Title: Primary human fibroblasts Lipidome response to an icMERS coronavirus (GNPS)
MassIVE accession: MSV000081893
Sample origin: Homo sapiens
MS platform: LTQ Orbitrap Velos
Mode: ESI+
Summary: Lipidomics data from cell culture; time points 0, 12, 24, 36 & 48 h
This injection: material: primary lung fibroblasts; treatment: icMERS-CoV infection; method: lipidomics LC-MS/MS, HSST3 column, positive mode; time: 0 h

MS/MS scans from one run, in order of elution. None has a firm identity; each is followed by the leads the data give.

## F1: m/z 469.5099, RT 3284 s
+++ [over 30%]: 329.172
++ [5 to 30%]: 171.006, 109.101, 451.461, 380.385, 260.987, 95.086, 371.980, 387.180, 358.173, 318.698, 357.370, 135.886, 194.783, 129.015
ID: Fragments with one fitting formula: 109.101 C8H13+, 95.086 C7H11+. Formula: undetermined. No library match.

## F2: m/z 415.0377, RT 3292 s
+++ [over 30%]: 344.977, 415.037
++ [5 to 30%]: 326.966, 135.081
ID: Likely inorganic or metal-containing ion. Confidence 0.80.

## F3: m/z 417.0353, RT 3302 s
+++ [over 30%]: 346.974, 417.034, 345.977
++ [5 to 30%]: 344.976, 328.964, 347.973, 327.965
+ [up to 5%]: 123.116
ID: Likely inorganic or metal-containing ion. Confidence 0.80.

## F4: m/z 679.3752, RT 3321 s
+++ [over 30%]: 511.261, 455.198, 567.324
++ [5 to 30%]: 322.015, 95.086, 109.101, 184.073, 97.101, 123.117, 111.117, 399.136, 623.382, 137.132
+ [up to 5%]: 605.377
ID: Fragments with one fitting formula: 137.132 C10H17+, 123.117 C9H15+, 111.117 C8H15+, 109.101 C8H13+, 97.101 C7H13+, 95.086 C7H11+. Formula: undetermined. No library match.

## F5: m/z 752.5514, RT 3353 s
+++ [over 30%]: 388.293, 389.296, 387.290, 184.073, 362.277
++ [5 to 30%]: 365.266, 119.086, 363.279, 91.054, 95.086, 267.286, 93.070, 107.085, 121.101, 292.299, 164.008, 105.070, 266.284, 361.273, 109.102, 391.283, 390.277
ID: Fragments with one fitting formula: 121.101 C9H13+, 119.086 C9H11+, 109.102 C8H13+, 107.085 C8H11+, 105.070 C8H9+, 95.086 C7H11+, 93.070 C7H9+, 91.054 C7H7+. Possible markers: 91.054 (benzyl or tropylium). Formula: undetermined. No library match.

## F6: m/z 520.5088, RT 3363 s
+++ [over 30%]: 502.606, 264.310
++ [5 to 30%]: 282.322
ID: Composition C34H66NO2+; not identified further. This scan alone may not settle the call. Some main peaks are unassigned, so the spectrum may be mixed.

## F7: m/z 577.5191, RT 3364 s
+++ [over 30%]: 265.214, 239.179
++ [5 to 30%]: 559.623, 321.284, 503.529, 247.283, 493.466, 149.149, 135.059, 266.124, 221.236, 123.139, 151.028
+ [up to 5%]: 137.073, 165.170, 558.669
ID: Composition C37H69O4+; not identified further. This scan alone may not settle the call.

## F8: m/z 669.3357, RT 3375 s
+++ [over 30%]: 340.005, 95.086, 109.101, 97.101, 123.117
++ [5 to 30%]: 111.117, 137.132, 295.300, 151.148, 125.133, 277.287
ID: Fragments with one fitting formula: 151.148 C11H19+, 137.132 C10H17+, 125.133 C9H17+, 123.117 C9H15+, 111.117 C8H15+, 109.101 C8H13+, 97.101 C7H13+, 95.086 C7H11+. Formula: undetermined. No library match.

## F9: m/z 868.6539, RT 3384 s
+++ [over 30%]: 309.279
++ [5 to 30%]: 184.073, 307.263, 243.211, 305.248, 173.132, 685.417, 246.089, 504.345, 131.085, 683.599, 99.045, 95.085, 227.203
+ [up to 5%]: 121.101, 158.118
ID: Fragments with one fitting formula: 131.085 C10H11+, 99.045 C5H7O2+, 95.085 C7H11+. Formula: undetermined. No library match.

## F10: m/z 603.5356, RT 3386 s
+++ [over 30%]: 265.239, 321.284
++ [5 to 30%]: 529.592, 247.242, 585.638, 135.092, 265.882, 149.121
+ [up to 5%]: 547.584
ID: Ion formula probably C39H71O4+.

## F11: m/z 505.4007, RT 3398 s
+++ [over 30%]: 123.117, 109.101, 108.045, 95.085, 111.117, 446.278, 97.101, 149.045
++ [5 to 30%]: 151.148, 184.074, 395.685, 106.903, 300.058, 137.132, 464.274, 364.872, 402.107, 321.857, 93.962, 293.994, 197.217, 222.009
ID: Fragments with one fitting formula: 151.148 C11H19+, 137.132 C10H17+, 123.117 C9H15+, 111.117 C8H15+, 109.101 C8H13+, 97.101 C7H13+, 95.085 C7H11+. Ranked ion formulas (unconfirmed): C30H53N2O4+ (55% of fragment height). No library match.

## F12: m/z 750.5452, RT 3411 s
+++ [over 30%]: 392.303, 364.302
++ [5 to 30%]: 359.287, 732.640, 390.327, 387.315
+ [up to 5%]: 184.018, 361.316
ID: Ion formula probably C43H77NO7P+.

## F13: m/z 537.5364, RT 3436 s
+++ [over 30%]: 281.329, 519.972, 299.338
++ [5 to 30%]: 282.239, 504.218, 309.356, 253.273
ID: Composition C34H69N2O2+; not identified further. This scan alone may not settle the call. Some main peaks are unassigned, so the spectrum may be mixed.

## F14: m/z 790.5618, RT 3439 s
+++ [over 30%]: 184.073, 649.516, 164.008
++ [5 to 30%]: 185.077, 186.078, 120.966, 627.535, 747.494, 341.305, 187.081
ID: Ion formula probably C42H81NO10P+. This scan alone may not settle the call. Confidence 0.64.
Annotated peaks: 184.073 C5H15NO4P+; 341.305 C21H41O3+; 627.535 C41H71O4+; 649.516 C36H74O7P+

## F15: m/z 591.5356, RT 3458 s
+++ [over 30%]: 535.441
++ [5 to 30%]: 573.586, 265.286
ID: Composition C38H71O4+; not identified further. This scan alone may not settle the call. Some main peaks are unassigned, so the spectrum may be mixed.

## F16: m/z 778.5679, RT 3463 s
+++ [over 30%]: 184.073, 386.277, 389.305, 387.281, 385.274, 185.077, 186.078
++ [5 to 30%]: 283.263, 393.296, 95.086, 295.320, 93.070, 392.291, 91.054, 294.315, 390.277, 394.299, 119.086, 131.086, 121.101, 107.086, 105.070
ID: Fragments with one fitting formula: 131.086 C10H11+, 121.101 C9H13+, 119.086 C9H11+, 107.086 C8H11+, 105.070 C8H9+, 95.086 C7H11+, 93.070 C7H9+, 91.054 C7H7+. Formula: undetermined. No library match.

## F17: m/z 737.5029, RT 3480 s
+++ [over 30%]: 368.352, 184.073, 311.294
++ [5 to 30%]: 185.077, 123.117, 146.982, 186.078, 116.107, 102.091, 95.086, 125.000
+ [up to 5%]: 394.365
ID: Fragments with one fitting formula: 123.117 C9H15+, 95.086 C7H11+. Formula: undetermined. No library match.

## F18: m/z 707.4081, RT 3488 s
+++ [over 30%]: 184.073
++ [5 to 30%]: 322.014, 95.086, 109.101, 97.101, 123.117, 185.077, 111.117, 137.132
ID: Fragments with one fitting formula: 137.132 C10H17+, 123.117 C9H15+, 111.117 C8H15+, 109.101 C8H13+, 97.101 C7H13+, 95.086 C7H11+. Formula: undetermined. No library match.

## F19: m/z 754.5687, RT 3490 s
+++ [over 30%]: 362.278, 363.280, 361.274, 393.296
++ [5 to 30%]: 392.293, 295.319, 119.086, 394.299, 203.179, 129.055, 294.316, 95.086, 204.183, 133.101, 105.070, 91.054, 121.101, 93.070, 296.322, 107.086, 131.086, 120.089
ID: Fragments with one fitting formula: 133.101 C10H13+, 131.086 C10H11+, 121.101 C9H13+, 119.086 C9H11+, 107.086 C8H11+, 105.070 C8H9+, 95.086 C7H11+, 93.070 C7H9+, 91.054 C7H7+. Formula: undetermined. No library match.

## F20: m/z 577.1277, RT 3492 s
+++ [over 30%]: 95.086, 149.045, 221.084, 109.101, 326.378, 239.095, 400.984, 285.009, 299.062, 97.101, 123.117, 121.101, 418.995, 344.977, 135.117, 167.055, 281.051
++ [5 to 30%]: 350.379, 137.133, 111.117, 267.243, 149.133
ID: Fragments with one fitting formula: 149.133 C11H17+, 137.133 C10H17+, 135.117 C10H15+, 123.117 C9H15+, 121.101 C9H13+, 111.117 C8H15+, 109.101 C8H13+, 97.101 C7H13+, 95.086 C7H11+. Formula: undetermined. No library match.

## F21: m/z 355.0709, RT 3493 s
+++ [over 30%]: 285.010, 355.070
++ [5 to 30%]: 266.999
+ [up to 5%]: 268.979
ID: Likely siloxane background ion. Confidence 0.95.

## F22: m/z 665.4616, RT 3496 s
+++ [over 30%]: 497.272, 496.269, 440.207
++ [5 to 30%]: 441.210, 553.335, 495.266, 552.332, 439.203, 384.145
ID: Composition C42H64O4P+; not identified further. What was isolated is the M+2 isotope of that ion.
